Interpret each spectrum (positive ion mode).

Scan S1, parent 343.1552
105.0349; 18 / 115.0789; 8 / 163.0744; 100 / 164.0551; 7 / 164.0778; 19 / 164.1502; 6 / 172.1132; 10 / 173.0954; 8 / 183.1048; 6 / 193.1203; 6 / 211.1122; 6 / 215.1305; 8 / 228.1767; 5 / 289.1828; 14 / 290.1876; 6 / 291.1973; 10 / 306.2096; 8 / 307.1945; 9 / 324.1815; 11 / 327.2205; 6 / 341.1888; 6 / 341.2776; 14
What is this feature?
[M+H]+ of C20H22O5; probably Di(propylene glycol) dibenzoate, CC(COCC(C)OC(=O)c1ccccc1)OC(=O)c1ccccc1 or a near isomer. (p = 0.74). Observed at 4.4 min.
Peaks: m/z 105.0349 C7H5O+ | m/z 163.0744 C10H11O2+ | m/z 173.0954 C12H13O+ | m/z 193.1203 C12H17O2+ | m/z 211.1122 C15H15O+
Possible structures for C20H22O5 [M+H]+ (probability): Di(propylene glycol) dibenzoate, CC(COCC(C)OC(=O)c1ccccc1)OC(=O)c1ccccc1, p=43% | 2-(2-benzoyloxypropoxy)propyl benzoate, CC(COC(=O)c1ccccc1)OCC(C)OC(=O)c1ccccc1, p=4% | something else, p=53%

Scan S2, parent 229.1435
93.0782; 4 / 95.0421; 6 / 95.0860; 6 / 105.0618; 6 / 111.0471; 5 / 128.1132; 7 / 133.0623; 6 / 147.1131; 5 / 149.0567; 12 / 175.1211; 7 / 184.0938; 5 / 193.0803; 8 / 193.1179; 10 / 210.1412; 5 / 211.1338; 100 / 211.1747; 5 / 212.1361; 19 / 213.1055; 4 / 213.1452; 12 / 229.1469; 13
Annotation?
Best ion formula, uncertain: C12H21O4+. A better scan would help confirm this. (p = 0.81). Observed at 4.4 min.
Peaks: m/z 95.0860 C7H11+ | m/z 211.1338 C12H19O3+ loss of H2O

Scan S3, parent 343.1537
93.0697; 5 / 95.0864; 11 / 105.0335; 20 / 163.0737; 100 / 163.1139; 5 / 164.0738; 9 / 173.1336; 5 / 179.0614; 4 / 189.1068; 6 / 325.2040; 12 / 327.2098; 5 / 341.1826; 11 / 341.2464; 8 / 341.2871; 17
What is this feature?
[M+H]+ of C20H22O5; best candidate, uncertain: Di(propylene glycol) dibenzoate, CC(COCC(C)OC(=O)c1ccccc1)OC(=O)c1ccccc1. (p = 0.54). Observed at 4.4 min.
Peaks: m/z 93.0697 C7H9+ | m/z 95.0864 C7H11+ | m/z 105.0335 C7H5O+ | m/z 163.0737 C10H11O2+ | m/z 173.1336 C13H17+
Possible structures for C20H22O5 [M+H]+ (probability): Di(propylene glycol) dibenzoate, CC(COCC(C)OC(=O)c1ccccc1)OC(=O)c1ccccc1, p=54% | 2-(2-benzoyloxypropoxy)propyl benzoate, CC(COC(=O)c1ccccc1)OCC(C)OC(=O)c1ccccc1, p=7% | 3-(3-benzoyloxypropoxy)propyl benzoate, O=C(OCCCOCCCOC(=O)c1ccccc1)c1ccccc1, p=5% | something else, p=34%

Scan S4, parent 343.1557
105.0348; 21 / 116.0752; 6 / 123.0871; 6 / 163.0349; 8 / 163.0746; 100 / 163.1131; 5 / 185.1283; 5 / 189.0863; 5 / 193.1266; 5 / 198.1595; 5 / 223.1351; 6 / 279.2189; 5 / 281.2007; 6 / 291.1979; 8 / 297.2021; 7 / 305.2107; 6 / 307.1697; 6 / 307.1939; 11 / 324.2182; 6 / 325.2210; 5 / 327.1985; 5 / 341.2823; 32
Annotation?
[M+H]+ of C20H22O5; a weak lead is Di(propylene glycol) dibenzoate, CC(COCC(C)OC(=O)c1ccccc1)OC(=O)c1ccccc1 or something close to it. (p = 0.57). Observed at 4.5 min.
Peaks: m/z 105.0348 C7H5O+ | m/z 163.0746 C10H11O2+ | m/z 163.1131 C11H15O+ | m/z 223.1351 C13H19O3+
Possible structures for C20H22O5 [M+H]+ (probability): Di(propylene glycol) dibenzoate, CC(COCC(C)OC(=O)c1ccccc1)OC(=O)c1ccccc1, p=43% | something else, p=57%

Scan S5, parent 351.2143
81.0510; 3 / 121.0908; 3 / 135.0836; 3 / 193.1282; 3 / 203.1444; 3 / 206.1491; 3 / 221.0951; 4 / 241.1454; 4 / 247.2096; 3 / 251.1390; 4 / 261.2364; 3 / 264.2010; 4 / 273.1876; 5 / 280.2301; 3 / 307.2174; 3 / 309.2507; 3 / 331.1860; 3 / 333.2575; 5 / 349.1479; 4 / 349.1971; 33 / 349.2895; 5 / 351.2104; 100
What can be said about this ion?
Best ion formula, uncertain: C18H32NaO5+. Another ion of the same compound would help confirm this. Observed at 4.5 min.

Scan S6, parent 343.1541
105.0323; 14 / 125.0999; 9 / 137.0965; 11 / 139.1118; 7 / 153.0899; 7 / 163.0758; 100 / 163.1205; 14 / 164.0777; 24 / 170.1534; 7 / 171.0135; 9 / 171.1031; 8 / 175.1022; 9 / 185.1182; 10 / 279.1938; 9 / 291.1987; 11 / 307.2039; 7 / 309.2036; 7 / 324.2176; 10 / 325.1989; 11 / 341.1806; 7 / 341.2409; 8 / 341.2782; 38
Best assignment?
[M+H]+ of C20H22O5; a weak lead is Di(propylene glycol) dibenzoate, CC(COCC(C)OC(=O)c1ccccc1)OC(=O)c1ccccc1 or something close to it. (p = 0.57). Observed at 4.5 min.
Peaks: m/z 105.0323 C7H5O+ | m/z 137.0965 C9H13O+ | m/z 139.1118 C9H15O+ | m/z 153.0899 C9H13O2+ | m/z 163.0758 C10H11O2+ | m/z 171.1031 C9H15O3+ | m/z 185.1182 C10H17O3+
Possible structures for C20H22O5 [M+H]+ (probability): Di(propylene glycol) dibenzoate, CC(COCC(C)OC(=O)c1ccccc1)OC(=O)c1ccccc1, p=40% | something else, p=60%

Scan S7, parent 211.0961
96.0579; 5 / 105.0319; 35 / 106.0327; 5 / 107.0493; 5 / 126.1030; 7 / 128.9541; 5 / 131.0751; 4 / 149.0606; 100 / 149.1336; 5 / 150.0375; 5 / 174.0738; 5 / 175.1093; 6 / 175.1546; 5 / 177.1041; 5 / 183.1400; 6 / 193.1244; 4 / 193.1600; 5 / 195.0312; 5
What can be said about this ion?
Ion C11H15O4+, likely [M+H]+ of C11H14O4; structure open. (p = 0.70). Observed at 4.5 min.
Peaks: m/z 105.0319 C7H5O+ | m/z 107.0493 C7H7O+ | m/z 149.0606 C9H9O2+ loss of C2H6O2
Possible structures for C11H14O4 [M+H]+ (probability): 2-(2-Hydroxyethoxy)ethyl benzoate, O=C(OCCOCCO)c1ccccc1, p=38% | something else, p=62%

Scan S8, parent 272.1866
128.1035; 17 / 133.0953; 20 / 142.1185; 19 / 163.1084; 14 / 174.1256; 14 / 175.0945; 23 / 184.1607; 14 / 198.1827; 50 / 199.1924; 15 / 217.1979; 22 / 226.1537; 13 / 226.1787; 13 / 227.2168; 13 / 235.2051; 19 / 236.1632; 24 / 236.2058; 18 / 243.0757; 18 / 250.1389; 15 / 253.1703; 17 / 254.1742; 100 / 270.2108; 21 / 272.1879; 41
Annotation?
Best ion formula, uncertain: C14H26NO4+. Observed at 4.5 min.

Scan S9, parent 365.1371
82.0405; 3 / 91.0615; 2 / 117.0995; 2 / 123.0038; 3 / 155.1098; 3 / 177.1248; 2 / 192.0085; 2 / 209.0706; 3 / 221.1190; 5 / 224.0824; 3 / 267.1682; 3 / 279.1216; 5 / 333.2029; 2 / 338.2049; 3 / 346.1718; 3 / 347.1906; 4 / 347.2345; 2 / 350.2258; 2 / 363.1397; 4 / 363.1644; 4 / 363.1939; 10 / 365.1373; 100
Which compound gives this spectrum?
Best ion formula, uncertain: C20H22NaO5+. Another ion of the same compound would help confirm this. Observed at 4.5 min.

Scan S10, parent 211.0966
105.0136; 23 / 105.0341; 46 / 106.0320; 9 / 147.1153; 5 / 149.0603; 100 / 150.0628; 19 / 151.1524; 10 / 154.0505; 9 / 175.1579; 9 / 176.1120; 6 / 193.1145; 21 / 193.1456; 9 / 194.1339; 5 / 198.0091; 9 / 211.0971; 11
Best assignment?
[M+H]+ of C11H14O4; best candidate, uncertain: 2-(2-Hydroxyethoxy)ethyl benzoate, O=C(OCCOCCO)c1ccccc1. (p = 0.58). Observed at 4.6 min.
Peaks: m/z 105.0341 C7H5O+ | m/z 149.0603 C9H9O2+ loss of C2H6O2 | m/z 211.0971 C11H15O4+ (precursor)
Possible structures for C11H14O4 [M+H]+ (probability): 2-(2-Hydroxyethoxy)ethyl benzoate, O=C(OCCOCCO)c1ccccc1, p=58% | something else, p=42%

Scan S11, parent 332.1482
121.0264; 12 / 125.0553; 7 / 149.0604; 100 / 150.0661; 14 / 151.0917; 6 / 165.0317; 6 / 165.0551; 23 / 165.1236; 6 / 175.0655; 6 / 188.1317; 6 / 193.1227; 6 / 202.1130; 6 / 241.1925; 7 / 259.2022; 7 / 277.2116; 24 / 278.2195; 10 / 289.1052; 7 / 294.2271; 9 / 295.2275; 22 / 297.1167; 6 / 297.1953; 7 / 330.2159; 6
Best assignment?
Best ion formula, uncertain: C18H22NO5+. (p = 0.84). Observed at 4.6 min.
Peaks: m/z 149.0604 C9H9O2+ | m/z 165.0551 C9H9O3+ | m/z 193.1227 C12H17O2+ | m/z 289.1052 C16H17O5+ loss of C2H5N

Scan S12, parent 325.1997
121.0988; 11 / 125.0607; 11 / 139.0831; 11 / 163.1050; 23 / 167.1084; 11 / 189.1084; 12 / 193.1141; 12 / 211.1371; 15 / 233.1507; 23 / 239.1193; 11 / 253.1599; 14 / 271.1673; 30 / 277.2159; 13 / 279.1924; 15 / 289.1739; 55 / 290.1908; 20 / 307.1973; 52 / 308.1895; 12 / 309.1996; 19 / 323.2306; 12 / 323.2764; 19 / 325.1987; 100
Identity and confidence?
Neutral losses: CH2O2 to 279.1924, 3 H2O to 271.1673. Observed at 4.6 min.

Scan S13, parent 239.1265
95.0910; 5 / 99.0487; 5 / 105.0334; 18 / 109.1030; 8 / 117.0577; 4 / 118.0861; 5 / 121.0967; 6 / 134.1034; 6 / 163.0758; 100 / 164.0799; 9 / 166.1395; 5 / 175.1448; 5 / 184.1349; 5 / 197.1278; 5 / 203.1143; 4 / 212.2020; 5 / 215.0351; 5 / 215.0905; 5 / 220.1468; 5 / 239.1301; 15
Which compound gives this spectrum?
Ion C13H19O4+, likely [M+H]+ of C13H18O4; structure open. Class: Benzene and substituted derivatives. A better scan would help confirm this. (p = 0.93). Observed at 4.6 min.
Peaks: m/z 105.0334 C7H5O+ | m/z 109.1030 C8H13+ | m/z 163.0758 C10H11O2+ loss of C3H8O2 | m/z 239.1301 C13H19O4+ (precursor)
Possible structures for C13H18O4 [M+H]+ (probability): 1-(2-hydroxypropoxy)propan-2-yl benzoate, CC(O)COCC(C)OC(=O)c1ccccc1, p=17% | 1-(1-hydroxypropan-2-yloxy)propan-2-yl benzoate, CC(CO)OCC(C)OC(=O)c1ccccc1, p=8% | 2-(2-hydroxypropoxy)propyl benzoate, CC(O)COC(C)COC(=O)c1ccccc1, p=8% | 3-(3-hydroxypropoxy)propyl benzoate, O=C(OCCCOCCCO)c1ccccc1, p=5% | 2-(1-hydroxypropan-2-yloxy)propyl benzoate, CC(CO)OC(C)COC(=O)c1ccccc1, p=4% | something else, p=58%

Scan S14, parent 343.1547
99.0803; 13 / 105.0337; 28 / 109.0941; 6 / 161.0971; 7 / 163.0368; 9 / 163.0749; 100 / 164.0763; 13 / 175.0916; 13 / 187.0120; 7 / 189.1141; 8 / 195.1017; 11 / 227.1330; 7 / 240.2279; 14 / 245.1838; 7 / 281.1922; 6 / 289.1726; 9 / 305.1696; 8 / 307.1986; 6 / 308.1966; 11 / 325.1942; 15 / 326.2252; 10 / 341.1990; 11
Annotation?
[M+H]+ of C20H22O5; probably Di(propylene glycol) dibenzoate, CC(COCC(C)OC(=O)c1ccccc1)OC(=O)c1ccccc1 or a near isomer. (p = 0.74). Observed at 4.6 min.
Peaks: m/z 99.0803 C6H11O+ | m/z 105.0337 C7H5O+ | m/z 161.0971 C11H13O+ | m/z 163.0749 C10H11O2+ | m/z 189.1141 C9H17O4+ | m/z 195.1017 C11H15O3+
Possible structures for C20H22O5 [M+H]+ (probability): Di(propylene glycol) dibenzoate, CC(COCC(C)OC(=O)c1ccccc1)OC(=O)c1ccccc1, p=43% | 2-(2-benzoyloxypropoxy)propyl benzoate, CC(COC(=O)c1ccccc1)OCC(C)OC(=O)c1ccccc1, p=6% | 3-(3-benzoyloxypropoxy)propyl benzoate, O=C(OCCCOCCCOC(=O)c1ccccc1)c1ccccc1, p=5% | something else, p=46%

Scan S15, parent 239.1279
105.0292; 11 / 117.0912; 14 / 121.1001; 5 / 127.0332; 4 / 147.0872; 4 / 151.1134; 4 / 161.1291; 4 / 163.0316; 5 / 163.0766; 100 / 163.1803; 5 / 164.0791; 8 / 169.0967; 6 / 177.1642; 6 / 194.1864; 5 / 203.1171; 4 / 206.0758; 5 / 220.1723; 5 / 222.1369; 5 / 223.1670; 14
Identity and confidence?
Ion C13H19O4+, likely [M+H]+ of C13H18O4; structure open. Class: Benzene and substituted derivatives. A better scan would help confirm this. (p = 0.89). Observed at 4.6 min.
Peaks: m/z 117.0912 C6H13O2+ | m/z 121.1001 C9H13+ | m/z 151.1134 C10H15O+ loss of C3H4O3 | m/z 163.0766 C10H11O2+ loss of C3H8O2

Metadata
Source given for the study: environmental samples
Acquired on: maXis
Study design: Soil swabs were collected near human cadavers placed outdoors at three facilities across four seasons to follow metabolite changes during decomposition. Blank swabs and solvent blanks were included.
Material: soil swab near human cadaver
Method: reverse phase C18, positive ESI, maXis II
Setting: semi-arid steppe facility
Treatment: cadaver decomposition
Title: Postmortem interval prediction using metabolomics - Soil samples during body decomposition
